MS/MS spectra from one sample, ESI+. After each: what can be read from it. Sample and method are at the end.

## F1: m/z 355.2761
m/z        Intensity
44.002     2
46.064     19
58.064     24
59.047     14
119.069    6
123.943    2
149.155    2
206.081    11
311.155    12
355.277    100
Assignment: Low-mass fragments fit 119.069 C5H11O3+, 59.047 C3H7O+, 58.064 C3H8N+, 46.064 C2H8N+. No confident formula. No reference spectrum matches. Elutes at 1149 s. CE 20.

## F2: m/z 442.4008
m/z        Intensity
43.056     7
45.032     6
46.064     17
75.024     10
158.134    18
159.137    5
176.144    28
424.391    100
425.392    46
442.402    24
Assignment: Mass differences fit H2O to 424.391. Low-mass fragments fit 46.064 C2H8N+, 45.032 C2H5O+, 43.056 C3H7+. No confident formula. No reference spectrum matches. Elutes at 1147 s. CE 20.

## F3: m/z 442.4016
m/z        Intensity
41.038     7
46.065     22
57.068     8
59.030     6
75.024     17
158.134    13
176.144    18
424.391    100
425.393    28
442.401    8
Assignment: Mass differences fit H2O to 424.391. Candidate ion formulas, none certain: C30H52NO+ (score 0.89, explains 67%). Top candidate: [M+H]+ of C30H51NO. Under C30H52NO+: main product ions: 424.391 C30H50N+, 176.144 C12H18N+, 57.068 C4H9+, 46.065 C2H8N+, 41.038 C3H5+. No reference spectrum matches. Elutes at 1148 s. CE 20.

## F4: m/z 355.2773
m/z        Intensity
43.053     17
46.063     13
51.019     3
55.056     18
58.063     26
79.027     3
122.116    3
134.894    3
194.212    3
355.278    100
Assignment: Low-mass fragments fit 58.063 C3H8N+, 46.063 C2H8N+, 43.053 C3H7+. No confident formula. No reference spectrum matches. Elutes at 1150 s. CE 20.

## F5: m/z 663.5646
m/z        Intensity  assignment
121.099    20         C9H13+
123.113    17
147.115    44         C11H15+
161.131    27         C12H17+
217.193    19         C16H25+
247.239    19         C18H31+
295.222    42         C18H31O3+
297.276    21         C19H37O2+
369.346    100        C27H45+
370.348    52
Assignment: Probably CE 18:3;O, C45H74O3, as [M+H]+. Another ion of the same compound would help confirm this. Elutes at 1149 s. CE 20.

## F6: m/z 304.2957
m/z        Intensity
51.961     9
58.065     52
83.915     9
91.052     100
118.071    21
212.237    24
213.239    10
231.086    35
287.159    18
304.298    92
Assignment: Ion formula C21H38N+; adduct and structure open. A better scan would help confirm this. Elutes at 1149 s. CE 20.

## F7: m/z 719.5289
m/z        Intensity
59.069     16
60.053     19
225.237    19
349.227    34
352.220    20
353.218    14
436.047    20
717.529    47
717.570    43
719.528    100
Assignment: No confident formula. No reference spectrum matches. Elutes at 1148 s. CE 20.

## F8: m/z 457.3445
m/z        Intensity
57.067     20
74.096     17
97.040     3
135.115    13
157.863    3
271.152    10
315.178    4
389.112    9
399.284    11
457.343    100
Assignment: Low-mass fragments fit 97.040 C4H5N2O+, 74.096 C4H12N+. No confident formula. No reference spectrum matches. Elutes at 1147 s. CE 20.

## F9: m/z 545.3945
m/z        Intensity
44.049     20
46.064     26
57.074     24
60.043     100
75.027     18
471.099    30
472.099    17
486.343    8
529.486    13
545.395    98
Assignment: Low-mass fragments fit 60.043 C2H6NO+, 46.064 C2H8N+, 44.049 C2H6N+. No confident formula. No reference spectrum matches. Elutes at 1149 s. CE 20.

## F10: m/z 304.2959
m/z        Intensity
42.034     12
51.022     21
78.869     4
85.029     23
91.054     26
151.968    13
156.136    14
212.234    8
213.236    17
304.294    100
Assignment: Low-mass fragments fit 85.029 C4H5O2+, 42.034 C2H4N+. No confident formula. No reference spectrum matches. Elutes at 1149 s. CE 20.

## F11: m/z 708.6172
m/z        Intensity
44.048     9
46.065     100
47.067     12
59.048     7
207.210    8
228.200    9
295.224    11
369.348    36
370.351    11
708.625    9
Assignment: Low-mass fragments fit 59.048 C3H7O+, 46.065 C2H8N+, 44.048 C2H6N+. No confident formula. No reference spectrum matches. Elutes at 1148 s. CE 20.

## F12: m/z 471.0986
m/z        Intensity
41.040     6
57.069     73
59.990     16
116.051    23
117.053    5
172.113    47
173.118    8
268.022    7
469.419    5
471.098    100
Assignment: Low-mass fragments fit 57.069 C4H9+, 41.040 C3H5+. No confident formula. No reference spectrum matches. Elutes at 1150 s. CE 20.

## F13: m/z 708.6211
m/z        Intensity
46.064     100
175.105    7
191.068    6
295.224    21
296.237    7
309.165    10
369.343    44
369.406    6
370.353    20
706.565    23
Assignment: Low-mass fragments fit 46.064 C2H8N+. No confident formula. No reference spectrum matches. Elutes at 1148 s. CE 20.

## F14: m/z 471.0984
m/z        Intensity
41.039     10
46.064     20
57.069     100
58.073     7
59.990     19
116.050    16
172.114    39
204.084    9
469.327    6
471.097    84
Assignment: Low-mass fragments fit 57.069 C4H9+, 46.064 C2H8N+, 41.039 C3H5+. No confident formula. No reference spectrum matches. Elutes at 1148 s. CE 20.

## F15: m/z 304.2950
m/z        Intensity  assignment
42.019     6
50.953     6
58.065     87         C3H8N+
85.996     11
91.054     37         C7H7+
95.133     6
99.017     31
190.081    13
212.232    37
304.297    100        precursor
Assignment: Tentatively Benzododecinium, CCCCCCCCCCCC[N+](C)(C)Cc1ccccc1 or a related isomer (C21H38N, [M]+). Elutes at 1148 s. CE 20.
Structure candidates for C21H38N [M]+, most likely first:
Benzododecinium, CCCCCCCCCCCC[N+](C)(C)Cc1ccccc1: 66%
not listed: 34%

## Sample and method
Organism: Homo sapiens
MS platform: Bruker TIMS tof MS
Study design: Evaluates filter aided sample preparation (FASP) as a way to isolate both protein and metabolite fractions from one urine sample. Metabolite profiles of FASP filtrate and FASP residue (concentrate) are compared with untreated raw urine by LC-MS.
Material: urine
Extract: untreated raw urine
Run details: chromatography: Reversed phase; Bruker Intensity Solo 1.8 C18-2 (2.1 × 100 mm 1.8 μm 90 Å); factor: Metabolite peak Area; sample source: Urine
Study: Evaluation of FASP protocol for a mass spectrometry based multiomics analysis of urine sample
